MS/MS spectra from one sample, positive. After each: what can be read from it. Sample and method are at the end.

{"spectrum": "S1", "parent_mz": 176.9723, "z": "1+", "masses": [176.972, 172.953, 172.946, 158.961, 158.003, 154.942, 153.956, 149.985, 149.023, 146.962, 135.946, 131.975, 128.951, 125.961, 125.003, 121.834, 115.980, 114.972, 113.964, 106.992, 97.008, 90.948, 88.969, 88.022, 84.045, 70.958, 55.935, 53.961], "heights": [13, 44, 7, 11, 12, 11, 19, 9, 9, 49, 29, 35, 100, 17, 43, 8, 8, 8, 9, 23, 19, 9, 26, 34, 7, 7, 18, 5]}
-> Reads as inorganic or metal-containing ion. (p = 0.80). Elutes at 1.7 min.

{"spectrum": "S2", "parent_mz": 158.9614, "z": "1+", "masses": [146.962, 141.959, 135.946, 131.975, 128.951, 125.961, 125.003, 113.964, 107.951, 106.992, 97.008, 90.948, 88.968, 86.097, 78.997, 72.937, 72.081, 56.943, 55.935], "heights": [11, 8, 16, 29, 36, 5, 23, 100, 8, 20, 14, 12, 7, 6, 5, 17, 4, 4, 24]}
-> Reads as inorganic or metal-containing ion. (p = 0.80). Elutes at 1.8 min.

{"spectrum": "S3", "parent_mz": 341.2300, "z": "1+", "masses": [324.223, 323.219, 212.129, 198.135, 197.019, 194.118, 180.125, 150.092, 130.109, 127.087, 116.071, 113.082, 60.056], "heights": [6, 34, 8, 50, 17, 10, 13, 5, 100, 5, 6, 34, 15], "label": ["", "C15H27N6O2+", "C11H18NO3+", "C8H16N5O+", "", "C11H16NO2+", "C8H14N5+", "C9H12NO+", "", "C6H11N2O+", "C5H10NO2+", "C4H9N4+", ""]}
-> Best ion formula, uncertain: C15H29N6O3+. (p = 0.51). Elutes at 1.8 min.

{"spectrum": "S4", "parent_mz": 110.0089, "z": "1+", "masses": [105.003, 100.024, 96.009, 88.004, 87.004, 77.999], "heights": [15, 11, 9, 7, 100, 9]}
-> Reads as magnesium adduct ion (MgC3H4NO2+). (p = 0.94). Elutes at 2.0 min.

{"spectrum": "S5", "parent_mz": 359.2291, "z": "1+", "masses": [341.218, 325.101, 242.150, 224.140, 217.134, 214.155, 213.124, 201.124, 200.140, 197.129, 196.145, 193.043, 183.113, 182.129, 178.032, 150.037, 132.102, 120.081, 118.086, 117.057, 116.071, 114.103, 86.097, 84.081, 84.044, 83.060, 72.081, 70.065], "heights": [20, 23, 12, 14, 12, 11, 22, 15, 14, 27, 38, 12, 29, 18, 14, 100, 46, 14, 46, 17, 26, 19, 91, 18, 25, 11, 73, 52], "label": ["C16H29N4O4+", "", "C11H20N3O3+", "C11H18N3O2+", "C13H17N2O+", "C10H20N3O2+", "C10H17N2O3+", "C9H17N2O3+", "C9H18N3O2+", "C10H17N2O2+", "C10H18N3O+", "", "C9H15N2O2+", "C9H16N3O+", "", "", "C6H14NO2+", "C8H10N+", "C5H12NO2+", "C8H7N+•", "C5H10NO2+", "C5H12N3+", "C5H12N+", "C5H10N+", "C4H6NO+", "C4H7N2+", "C4H10N+", "C4H8N+"]}
-> Best ion formula, uncertain: C16H31N4O5+. (p = 0.56). Elutes at 2.1 min.
Chance of each structure for C16H30N4O5 [M+H]+: 7% Gln-Ile-Val, CCC(C)C(NC(=O)C(N)CCC(N)=O)C(=O)NC(C(=O)O)C(C)C; 5% Val-Gln-Ile, CCC(C)C(NC(=O)C(CCC(N)=O)NC(=O)C(N)C(C)C)C(=O)O; 88% not listed

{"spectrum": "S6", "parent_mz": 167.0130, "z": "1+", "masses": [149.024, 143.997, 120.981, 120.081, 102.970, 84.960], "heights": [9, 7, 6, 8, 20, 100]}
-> Reads as inorganic or metal-containing ion. (p = 0.80). Elutes at 1.8 min.

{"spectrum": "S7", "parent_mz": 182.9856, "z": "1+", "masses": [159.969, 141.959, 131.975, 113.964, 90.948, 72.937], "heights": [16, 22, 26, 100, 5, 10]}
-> Reads as inorganic or metal-containing ion. (p = 0.80). Elutes at 1.9 min.

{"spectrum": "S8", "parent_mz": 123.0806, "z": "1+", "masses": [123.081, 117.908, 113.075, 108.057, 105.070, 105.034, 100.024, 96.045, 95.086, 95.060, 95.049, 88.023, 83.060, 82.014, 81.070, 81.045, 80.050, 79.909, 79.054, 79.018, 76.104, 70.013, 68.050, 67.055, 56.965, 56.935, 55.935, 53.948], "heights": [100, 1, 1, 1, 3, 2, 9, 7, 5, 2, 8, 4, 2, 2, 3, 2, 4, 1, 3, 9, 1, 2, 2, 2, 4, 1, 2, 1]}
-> Likely formula C8H10O ([M+H]+, ion C8H11O+). Elutes at 1.8 min.

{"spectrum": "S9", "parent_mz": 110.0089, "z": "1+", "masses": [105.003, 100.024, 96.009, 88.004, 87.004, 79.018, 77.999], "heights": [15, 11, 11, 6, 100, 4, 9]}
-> Reads as magnesium adduct ion (MgC3H4NO2+). (p = 0.94). Elutes at 1.9 min.

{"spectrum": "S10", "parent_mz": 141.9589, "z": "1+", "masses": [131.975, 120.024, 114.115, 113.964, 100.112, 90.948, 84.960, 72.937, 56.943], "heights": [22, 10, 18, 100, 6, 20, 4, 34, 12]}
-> Reads as inorganic or metal-containing ion. (p = 0.80). Elutes at 1.8 min.

{"spectrum": "S11", "parent_mz": 554.2806, "z": "1+", "masses": [536.271, 461.316, 317.179, 316.176, 298.165, 280.155, 262.144, 250.143, 232.133, 196.134, 188.068, 167.126, 166.123, 154.123, 143.070, 130.110, 128.062, 127.039, 116.071, 114.103, 109.028, 99.044, 97.029, 91.888, 85.029, 84.081, 71.989, 69.034], "heights": [7, 5, 14, 100, 16, 12, 22, 19, 5, 8, 5, 7, 54, 15, 10, 5, 5, 8, 7, 10, 8, 5, 15, 7, 21, 8, 5, 10], "label": ["C24H42NO12+", "", "", "C15H26NO6+", "C15H24NO5+", "C15H22NO4+", "C15H20NO3+", "C14H20NO3+", "C14H18NO2+", "C11H18NO2+", "", "", "C10H16NO+", "C9H16NO+", "C7H11O3+", "", "", "C6H7O3+", "C5H10NO2+", "", "C6H5O2+", "C5H7O2+", "C5H5O2+", "", "C4H5O2+", "C5H10N+", "", "C4H5O+"]}
-> Best ion formula, uncertain: C24H44NO13+. Another ion of the same compound would help confirm this. (p = 0.53). Elutes at 2.0 min.

{"spectrum": "S12", "parent_mz": 304.1756, "z": "1+", "masses": [304.176, 287.168, 286.165, 268.155, 253.880, 251.147, 250.144, 232.133, 205.097, 196.133, 188.071, 170.044, 166.123, 158.137, 157.133, 155.126, 154.123, 152.071, 114.103, 111.117, 97.029, 90.977, 87.100, 86.097, 84.081, 74.060, 72.081, 70.065], "heights": [57, 12, 100, 27, 10, 7, 41, 15, 22, 9, 71, 8, 38, 7, 7, 5, 40, 7, 8, 10, 13, 35, 6, 19, 11, 32, 11, 9], "label": ["precursor", "", "C14H24NO5+", "C14H22NO4+", "", "", "C14H20NO3+", "C14H18NO2+", "", "C11H18NO2+", "C11H10NO2+", "", "C10H16NO+", "", "", "", "C9H16NO+", "C8H10NO2+", "", "C8H15+", "C5H5O2+", "", "", "C5H12N+", "C5H10N+", "C3H8NO+", "C4H10N+", "C4H8N+"]}
-> Best ion formula, uncertain: C14H26NO6+. The call may need more than this one scan. (p = 0.56). Elutes at 1.9 min.

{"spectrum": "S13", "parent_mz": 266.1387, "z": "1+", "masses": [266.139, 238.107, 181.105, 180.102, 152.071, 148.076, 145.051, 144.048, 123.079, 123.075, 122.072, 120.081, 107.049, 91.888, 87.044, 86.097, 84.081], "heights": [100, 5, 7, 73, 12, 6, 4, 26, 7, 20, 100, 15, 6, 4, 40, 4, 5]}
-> Best ion formula, uncertain: C14H20NO4+. Elutes at 1.8 min.

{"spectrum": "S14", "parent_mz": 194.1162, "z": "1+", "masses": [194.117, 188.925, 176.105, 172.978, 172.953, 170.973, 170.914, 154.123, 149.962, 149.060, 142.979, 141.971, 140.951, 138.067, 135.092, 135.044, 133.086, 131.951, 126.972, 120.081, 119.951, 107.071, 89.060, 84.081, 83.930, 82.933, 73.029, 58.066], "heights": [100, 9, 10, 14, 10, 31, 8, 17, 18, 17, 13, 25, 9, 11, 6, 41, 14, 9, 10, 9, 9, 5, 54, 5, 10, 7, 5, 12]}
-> Precursor loses H2O to 176.105. Low-mass fragments fit 154.123 C9H16NO+, 138.067 C6H8N3O+, 135.092 C8H11N2+, 133.086 C6H13O3+, 120.081 C8H10N+, 89.060 C4H9O2+, 84.081 C5H10N+, 73.029 C3H5O2+, 58.066 C3H8N+. Elutes at 1.9 min.

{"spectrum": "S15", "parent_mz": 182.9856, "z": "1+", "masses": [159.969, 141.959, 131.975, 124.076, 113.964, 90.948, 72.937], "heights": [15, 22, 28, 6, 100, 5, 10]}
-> Reads as inorganic or metal-containing ion. (p = 0.80). Elutes at 1.8 min.

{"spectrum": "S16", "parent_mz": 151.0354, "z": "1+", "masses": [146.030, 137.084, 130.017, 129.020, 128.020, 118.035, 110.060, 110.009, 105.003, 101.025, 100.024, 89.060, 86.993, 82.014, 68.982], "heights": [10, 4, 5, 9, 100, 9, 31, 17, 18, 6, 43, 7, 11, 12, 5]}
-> Reads as magnesium adduct ion (MgC5H7N2O2+). This scan alone may not settle the call. (p = 0.77). Elutes at 1.8 min.

{"spectrum": "S17", "parent_mz": 302.0960, "z": "1+", "masses": [302.096, 286.165, 270.119, 269.116, 250.144, 169.051, 168.048, 166.123, 154.123, 154.086, 137.084, 136.076, 135.056, 84.081], "heights": [69, 20, 4, 22, 9, 7, 100, 10, 5, 34, 18, 19, 59, 4], "label": ["precursor", "", "", "C15H15N3O2+•", "", "", "C8H10NOS+", "", "", "C8H12NO2+", "C8H11NO+•", "C8H10NO+", "C7H7N2O+", "C5H10N+"]}
-> Tentatively Cc1c[nH]c(CSc2nc3ccc(O)cc3[nH]2)c(C)c1=O (C15H15N3O2S, [M+H]+). (p = 0.57). Elutes at 1.9 min.
Chance of each structure for C15H15N3O2S [M+H]+: 57% Cc1c[nH]c(CSc2nc3ccc(O)cc3[nH]2)c(C)c1=O; 4% COc1ccnc(CSc2nc3c(O)cccc3[nH]2)c1C (in silico); 39% not listed

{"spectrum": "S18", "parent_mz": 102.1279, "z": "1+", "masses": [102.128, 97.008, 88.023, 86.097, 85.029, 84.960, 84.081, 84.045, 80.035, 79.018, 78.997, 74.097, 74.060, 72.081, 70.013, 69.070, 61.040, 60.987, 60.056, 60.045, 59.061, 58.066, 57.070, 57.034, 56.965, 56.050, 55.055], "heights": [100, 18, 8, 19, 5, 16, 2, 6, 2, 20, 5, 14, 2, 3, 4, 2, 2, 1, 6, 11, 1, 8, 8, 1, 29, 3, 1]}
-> Likely formula C6H15N ([M+H]+, ion C6H16N+). Elutes at 1.8 min.

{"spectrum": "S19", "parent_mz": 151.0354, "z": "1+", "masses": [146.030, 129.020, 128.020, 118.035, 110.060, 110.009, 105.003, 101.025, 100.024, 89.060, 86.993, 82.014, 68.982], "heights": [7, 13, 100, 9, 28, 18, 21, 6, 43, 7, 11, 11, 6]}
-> Reads as magnesium adduct ion (MgC5H7N2O2+). This scan alone may not settle the call. (p = 0.77). Elutes at 2.0 min.

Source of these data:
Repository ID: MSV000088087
